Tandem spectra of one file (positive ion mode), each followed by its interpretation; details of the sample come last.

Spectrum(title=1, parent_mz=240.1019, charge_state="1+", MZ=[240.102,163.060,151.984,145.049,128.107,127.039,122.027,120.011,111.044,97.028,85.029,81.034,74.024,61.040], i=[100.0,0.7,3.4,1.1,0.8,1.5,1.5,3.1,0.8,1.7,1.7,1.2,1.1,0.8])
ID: Small ions: 81.034 C5H5O+, 74.024 C2H4NO2+. Eluted at 0.4 min.

Spectrum(title=2, parent_mz=242.1002, charge_state="1+", MZ=[242.100,238.965,224.090,202.883,193.138,153.052,143.094,112.050,112.037,102.092,99.044,97.029,95.085,57.070], i=[100.0,1.6,8.8,1.5,4.1,6.5,1.7,2.2,9.7,1.9,1.7,1.6,1.9,1.5], ion=["precursor","","C9H15NNaO4+ loss of H2O","","","C6H10NaO3+ loss of C3H7NO2","","","C3H7NNaO2+ loss of C6H10O3","C5H12NO+ loss of C4H5NaO4","C5H7O2+ loss of C4H10NNaO3","C5H5O2+ loss of C4H12NNaO3","C7H11+ loss of C2H6NNaO5","C4H9+ loss of C5H8NNaO5"])
ID: [M+Na]+ of C9H17NO5, probably pantothenic acid, CC(C)(CO)C(O)C(=O)NCCC(=O)O. Eluted at 0.5 min.
Chance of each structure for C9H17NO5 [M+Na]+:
78% pantothenic acid, CC(C)(CO)C(O)C(=O)NCCC(=O)O
22% other

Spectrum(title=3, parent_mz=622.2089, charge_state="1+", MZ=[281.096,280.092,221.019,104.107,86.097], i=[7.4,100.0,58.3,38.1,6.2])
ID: Small ions: 104.107 C5H14NO+, 86.097 C5H12N+. Commonly read as 104.107 (choline), though other structures fit. Eluted at 0.5 min.

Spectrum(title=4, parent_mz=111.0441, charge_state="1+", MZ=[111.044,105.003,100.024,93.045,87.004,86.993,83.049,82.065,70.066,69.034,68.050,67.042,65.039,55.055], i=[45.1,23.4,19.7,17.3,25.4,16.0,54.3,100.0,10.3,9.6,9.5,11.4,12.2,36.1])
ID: Losses from the precursor: CO to 83.049, CH2O2 to 65.039. Small ions: 83.049 C5H7O+, 69.034 C4H5O+, 65.039 C5H5+. Eluted at 0.5 min.

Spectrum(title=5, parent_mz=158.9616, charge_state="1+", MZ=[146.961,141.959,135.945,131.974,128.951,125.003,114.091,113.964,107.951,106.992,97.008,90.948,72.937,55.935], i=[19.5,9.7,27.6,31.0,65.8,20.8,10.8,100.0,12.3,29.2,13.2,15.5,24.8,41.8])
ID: Likely inorganic or metal-containing ion. Eluted at 0.5 min.

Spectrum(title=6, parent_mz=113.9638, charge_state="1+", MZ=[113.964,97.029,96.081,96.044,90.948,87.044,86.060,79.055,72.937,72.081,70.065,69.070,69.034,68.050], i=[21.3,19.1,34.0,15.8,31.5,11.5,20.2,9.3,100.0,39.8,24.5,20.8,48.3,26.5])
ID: Reads as iron adduct ion (FeC2H4NO+). This scan alone may not settle the call. Eluted at 0.5 min.

Spectrum(title=7, parent_mz=185.1286, charge_state="1+", MZ=[185.129,167.082,149.071,143.118,127.095,126.091,125.107,100.076,98.060], i=[21.4,4.5,5.1,13.4,8.2,100.0,28.3,6.2,5.8], ion=["precursor","","","C7H15N2O+ loss of C2H2O","","C7H12NO+ loss of C2H5NO","C7H13N2+ loss of C2H4O2","C5H10NO+ loss of C4H7NO","C5H8NO+ loss of C4H9NO"])
ID: C9H17N2O2+; most likely C9H16N2O2 as [M+H]+. No structure assigned. Eluted at 0.6 min.
Chance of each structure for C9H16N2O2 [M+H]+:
44% N-[3-(2-oxopyrrolidin-1-yl)propyl]acetamide, CC(=O)NCCCN1CCCC1=O
56% other

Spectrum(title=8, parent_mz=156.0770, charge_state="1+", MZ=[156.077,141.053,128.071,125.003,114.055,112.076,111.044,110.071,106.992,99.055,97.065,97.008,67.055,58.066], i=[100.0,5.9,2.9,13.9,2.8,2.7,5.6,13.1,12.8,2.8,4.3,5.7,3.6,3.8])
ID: C6H10N3O2+; most likely C6H9N3O2 as [M+H]+. No structure assigned. Eluted at 0.6 min.

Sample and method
Organism or sample type: Homo sapiens
Instrument: Q Exactive
Study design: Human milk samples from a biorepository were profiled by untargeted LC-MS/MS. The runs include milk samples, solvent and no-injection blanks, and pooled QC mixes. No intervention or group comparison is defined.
Material: human milk
Keywords: Human milk, Breastmilk
Accession: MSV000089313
